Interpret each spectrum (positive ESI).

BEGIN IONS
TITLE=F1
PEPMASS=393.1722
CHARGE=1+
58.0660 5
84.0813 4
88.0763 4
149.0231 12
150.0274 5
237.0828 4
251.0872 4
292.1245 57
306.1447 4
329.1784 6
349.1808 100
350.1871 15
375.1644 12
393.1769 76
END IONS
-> Tentatively Sparfloxacin, CC1CN(c2c(F)c(N)c3c(=O)c(C(=O)O)cn(C4CC4)c3c2F)CC(C)N1 (C19H22F2N4O3, [M+H]+). tR 8.8 min. Energy setting: 30.

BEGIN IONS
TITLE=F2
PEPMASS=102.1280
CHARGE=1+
57.0709 1 C4H9+
58.0660 6 C3H8N+
60.0452 1
71.0499 1
72.0818 2 C4H10N+
74.0971 16 C4H12N+
85.0296 1
102.1286 100 C6H16N+ (precursor)
END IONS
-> [M+H]+ of C6H15N, probably Triethylamine, CCN(CC)CC. Class: Organonitrogen compounds. (p = 0.77). tR 8.8 min. Energy setting: 30.
Ranked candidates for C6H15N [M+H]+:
Triethylamine, CCN(CC)CC 77%
not listed 23%

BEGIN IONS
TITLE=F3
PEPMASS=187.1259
83.0864 15 C6H11+
88.0223 95 C3H6NS+
105.0481 6 C3H9N2S+
109.1015 12 C8H13+
116.9516 17
117.9596 6
119.9753 12
122.9293 17
123.1167 6 C9H15+
134.9637 6
140.9407 17
163.9660 6
172.9922 7
187.1275 100 C9H19N2S+ (precursor)
END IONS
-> Tentatively 3-cyclohexyl-1,1-dimethylthiourea, CN(C)C(=S)NC1CCCCC1 (C9H18N2S, [M+H]+). (p = 0.60). tR 8.8 min. Energy setting: 30.
Ranked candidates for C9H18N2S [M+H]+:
3-cyclohexyl-1,1-dimethylthiourea, CN(C)C(=S)NC1CCCCC1 60%
not listed 40%

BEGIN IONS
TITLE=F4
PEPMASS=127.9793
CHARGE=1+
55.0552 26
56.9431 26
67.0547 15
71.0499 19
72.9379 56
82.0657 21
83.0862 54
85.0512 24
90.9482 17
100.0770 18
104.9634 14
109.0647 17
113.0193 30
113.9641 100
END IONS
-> Likely inorganic or metal-containing ion. (p = 0.80). tR 8.7 min. Energy setting: 30.

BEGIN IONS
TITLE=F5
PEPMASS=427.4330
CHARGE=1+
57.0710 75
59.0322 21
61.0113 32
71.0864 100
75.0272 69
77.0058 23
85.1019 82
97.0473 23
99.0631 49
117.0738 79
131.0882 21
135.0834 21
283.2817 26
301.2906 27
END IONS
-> Fragments with one fitting formula: 85.1019 C6H13+, 71.0864 C5H11+. tR 8.7 min. Energy setting: 30.

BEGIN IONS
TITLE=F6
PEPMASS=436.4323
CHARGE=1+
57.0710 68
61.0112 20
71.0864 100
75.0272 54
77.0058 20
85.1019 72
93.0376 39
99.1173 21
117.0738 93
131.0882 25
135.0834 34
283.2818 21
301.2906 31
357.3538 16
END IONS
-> Fragments with one fitting formula: 99.1173 C7H15+, 85.1019 C6H13+, 71.0864 C5H11+. tR 8.6 min. Energy setting: 30.

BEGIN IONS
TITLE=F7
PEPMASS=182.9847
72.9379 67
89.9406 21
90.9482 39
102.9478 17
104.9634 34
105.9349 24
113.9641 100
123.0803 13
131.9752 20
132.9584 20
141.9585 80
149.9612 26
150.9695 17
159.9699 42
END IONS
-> Likely inorganic or metal-containing ion. (p = 0.80). tR 8.8 min. Energy setting: 30.

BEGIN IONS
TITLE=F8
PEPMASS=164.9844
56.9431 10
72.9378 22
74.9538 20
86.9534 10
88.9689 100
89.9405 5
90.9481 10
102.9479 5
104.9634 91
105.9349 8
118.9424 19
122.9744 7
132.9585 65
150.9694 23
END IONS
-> Likely inorganic or metal-containing ion. (p = 0.80). tR 8.7 min. Energy setting: 30.

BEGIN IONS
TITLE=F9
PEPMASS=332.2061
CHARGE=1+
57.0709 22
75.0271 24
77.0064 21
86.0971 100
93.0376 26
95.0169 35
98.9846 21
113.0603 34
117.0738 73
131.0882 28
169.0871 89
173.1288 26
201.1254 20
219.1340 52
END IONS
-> Best ion formula, uncertain: C16H30NO6+. This scan alone may not settle the call. tR 8.6 min. Energy setting: 30.

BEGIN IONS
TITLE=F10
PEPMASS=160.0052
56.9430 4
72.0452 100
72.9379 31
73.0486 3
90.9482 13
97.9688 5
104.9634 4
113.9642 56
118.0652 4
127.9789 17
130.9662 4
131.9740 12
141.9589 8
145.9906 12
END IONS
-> Likely inorganic or metal-containing ion. (p = 0.80). tR 8.6 min. Energy setting: 30.

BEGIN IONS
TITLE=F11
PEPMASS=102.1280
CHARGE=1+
55.0552 1 C4H7+
56.0503 1
57.0709 1 C4H9+
58.0660 7 C3H8N+
60.0452 1
71.0499 1
72.0818 2 C4H10N+
74.0972 15 C4H12N+
84.9605 1
102.1286 100 C6H16N+ (precursor)
END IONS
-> [M+H]+ of C6H15N, probably Triethylamine, CCN(CC)CC. Class: Organonitrogen compounds. (p = 0.77). tR 8.6 min. Energy setting: 30.
Ranked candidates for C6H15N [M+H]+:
Triethylamine, CCN(CC)CC 77%
not listed 23%

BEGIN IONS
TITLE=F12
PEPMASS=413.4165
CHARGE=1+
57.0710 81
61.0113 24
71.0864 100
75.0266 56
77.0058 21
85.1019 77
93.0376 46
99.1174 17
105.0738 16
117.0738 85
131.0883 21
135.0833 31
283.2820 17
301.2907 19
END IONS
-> Fragments with one fitting formula: 99.1174 C7H15+, 85.1019 C6H13+, 71.0864 C5H11+. tR 8.8 min. Energy setting: 30.

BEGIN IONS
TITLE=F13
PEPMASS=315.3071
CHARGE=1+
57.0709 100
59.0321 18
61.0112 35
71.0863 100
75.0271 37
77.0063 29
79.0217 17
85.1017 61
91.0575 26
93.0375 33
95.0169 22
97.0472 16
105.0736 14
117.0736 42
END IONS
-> Fragments with one fitting formula: 85.1017 C6H13+, 71.0863 C5H11+. tR 8.6 min. Energy setting: 30.

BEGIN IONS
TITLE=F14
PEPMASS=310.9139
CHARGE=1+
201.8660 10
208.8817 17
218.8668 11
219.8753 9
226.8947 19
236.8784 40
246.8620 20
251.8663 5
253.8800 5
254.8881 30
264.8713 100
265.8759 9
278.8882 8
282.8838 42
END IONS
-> Likely inorganic or metal-containing ion. (p = 0.80). tR 8.7 min. Energy setting: 30.

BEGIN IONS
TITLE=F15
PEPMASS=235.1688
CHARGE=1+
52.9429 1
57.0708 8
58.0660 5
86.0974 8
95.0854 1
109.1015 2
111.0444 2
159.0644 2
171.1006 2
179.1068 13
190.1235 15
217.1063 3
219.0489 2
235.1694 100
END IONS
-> Losses from the precursor: C4H8 to 179.1068. Fragments with one fitting formula: 111.0444 C6H7O2+, 109.1015 C8H13+, 95.0854 C7H11+, 86.0974 C5H12N+, 58.0660 C3H8N+, 57.0708 C4H9+. Commonly read as 86.0974 (leucine or isoleucine immonium), though other structures fit. tR 8.7 min. Energy setting: 30.

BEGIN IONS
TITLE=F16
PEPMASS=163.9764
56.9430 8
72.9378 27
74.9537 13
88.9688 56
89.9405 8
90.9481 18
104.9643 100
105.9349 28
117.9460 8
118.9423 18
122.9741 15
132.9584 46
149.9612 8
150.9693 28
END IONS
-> Likely inorganic or metal-containing ion. (p = 0.80). tR 8.7 min. Energy setting: 30.

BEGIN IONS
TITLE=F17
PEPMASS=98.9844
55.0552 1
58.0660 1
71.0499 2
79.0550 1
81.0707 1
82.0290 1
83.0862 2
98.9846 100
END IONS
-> Best ion formula, uncertain: C2H4KO2+. May be an in-source fragment. tR 8.6 min. Energy setting: 30.

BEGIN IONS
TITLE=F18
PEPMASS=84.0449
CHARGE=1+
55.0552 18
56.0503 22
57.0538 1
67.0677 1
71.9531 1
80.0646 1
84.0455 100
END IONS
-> Losses from the precursor: CO to 56.0503. Fragments with one fitting formula: 56.0503 C3H6N+. tR 8.6 min. Energy setting: 30.

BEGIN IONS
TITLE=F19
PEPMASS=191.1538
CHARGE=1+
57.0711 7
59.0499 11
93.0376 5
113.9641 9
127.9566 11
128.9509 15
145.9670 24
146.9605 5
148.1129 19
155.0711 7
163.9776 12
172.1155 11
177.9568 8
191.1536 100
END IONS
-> Fragments with one fitting formula: 148.1129 C10H14N+. tR 8.6 min. Energy setting: 30.

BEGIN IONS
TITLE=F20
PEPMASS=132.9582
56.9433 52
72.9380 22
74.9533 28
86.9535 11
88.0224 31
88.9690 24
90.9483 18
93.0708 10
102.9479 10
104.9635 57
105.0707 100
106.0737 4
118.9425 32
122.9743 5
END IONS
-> Likely inorganic or metal-containing ion. This scan alone may not settle the call. (p = 0.78). tR 8.7 min. Energy setting: 30.

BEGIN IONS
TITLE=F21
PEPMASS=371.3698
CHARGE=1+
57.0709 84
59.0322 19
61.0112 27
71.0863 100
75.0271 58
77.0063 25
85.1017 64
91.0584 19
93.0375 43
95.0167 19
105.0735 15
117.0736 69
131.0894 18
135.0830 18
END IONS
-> Fragments with one fitting formula: 85.1017 C6H13+, 71.0863 C5H11+. tR 8.7 min. Energy setting: 30.

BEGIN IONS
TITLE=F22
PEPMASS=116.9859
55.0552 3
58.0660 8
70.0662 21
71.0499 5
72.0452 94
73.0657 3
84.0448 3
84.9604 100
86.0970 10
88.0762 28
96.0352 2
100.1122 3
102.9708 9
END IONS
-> Losses from the precursor: CH4O to 84.9604. tR 8.8 min. Energy setting: 30.

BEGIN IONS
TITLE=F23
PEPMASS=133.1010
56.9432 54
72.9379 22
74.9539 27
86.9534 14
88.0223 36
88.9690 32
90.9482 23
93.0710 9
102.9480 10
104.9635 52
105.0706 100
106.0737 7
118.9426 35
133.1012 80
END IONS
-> Ion formula C10H13+; adduct and structure open. Much of the strong signal is not assigned to this ion. The spectrum may be mixed. tR 8.7 min. Energy setting: 30.

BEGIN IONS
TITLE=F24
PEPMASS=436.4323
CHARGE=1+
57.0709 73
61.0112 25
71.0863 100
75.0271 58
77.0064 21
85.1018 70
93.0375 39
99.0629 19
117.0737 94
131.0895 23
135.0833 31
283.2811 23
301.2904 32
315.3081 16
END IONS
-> Fragments with one fitting formula: 85.1018 C6H13+, 71.0863 C5H11+. tR 8.8 min. Energy setting: 30.

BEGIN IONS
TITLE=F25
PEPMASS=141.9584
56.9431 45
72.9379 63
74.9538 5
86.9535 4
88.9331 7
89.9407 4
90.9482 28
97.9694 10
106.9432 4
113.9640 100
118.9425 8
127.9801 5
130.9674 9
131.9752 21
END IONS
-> Likely inorganic or metal-containing ion. (p = 0.80). tR 8.7 min. Energy setting: 30.

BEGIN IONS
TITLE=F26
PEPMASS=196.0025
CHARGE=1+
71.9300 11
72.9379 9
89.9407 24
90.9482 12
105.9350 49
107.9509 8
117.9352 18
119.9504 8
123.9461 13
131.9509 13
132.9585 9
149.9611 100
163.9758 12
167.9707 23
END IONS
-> Likely inorganic or metal-containing ion. (p = 0.80). tR 8.6 min. Energy setting: 30.

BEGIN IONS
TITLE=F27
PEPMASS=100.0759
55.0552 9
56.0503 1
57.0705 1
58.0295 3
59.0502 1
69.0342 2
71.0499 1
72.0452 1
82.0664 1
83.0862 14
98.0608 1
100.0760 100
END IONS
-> Best ion formula, uncertain: C5H10NO+. tR 8.6 min. Energy setting: 30.

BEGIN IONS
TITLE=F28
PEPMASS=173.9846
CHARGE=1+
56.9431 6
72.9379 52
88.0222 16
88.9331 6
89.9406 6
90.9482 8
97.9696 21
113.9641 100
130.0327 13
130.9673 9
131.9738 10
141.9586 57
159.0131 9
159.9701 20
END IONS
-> Likely inorganic or metal-containing ion. (p = 0.80). tR 8.7 min. Energy setting: 30.

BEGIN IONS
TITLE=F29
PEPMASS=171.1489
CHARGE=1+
55.0552 1
70.9428 2
72.0452 17 C3H6NO+
83.0862 4 C6H11+
89.0717 41 C3H9N2O+
92.0497 1
93.0578 2
111.0812 2 C7H11O+
111.9691 4
125.0965 2
139.9634 3
153.0901 1
157.0181 2
171.1495 100 C9H19N2O+ (precursor)
END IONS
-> Tentatively 3-Cyclohexyl-1,1-dimethylurea, CN(C)C(=O)NC1CCCCC1 (C9H18N2O, [M+H]+). (p = 0.64). tR 8.6 min. Energy setting: 30.
Ranked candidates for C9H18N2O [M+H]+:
3-Cyclohexyl-1,1-dimethylurea, CN(C)C(=O)NC1CCCCC1 64%
not listed 36%

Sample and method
Species: Homo sapiens
Acquired on: Agilent 6545 QTOF
Genotype: KDM2B knockdown (shKDM2B)
Extract: 80% methanol
Material: breast cancer cells
Strain: MDA-MB-231
This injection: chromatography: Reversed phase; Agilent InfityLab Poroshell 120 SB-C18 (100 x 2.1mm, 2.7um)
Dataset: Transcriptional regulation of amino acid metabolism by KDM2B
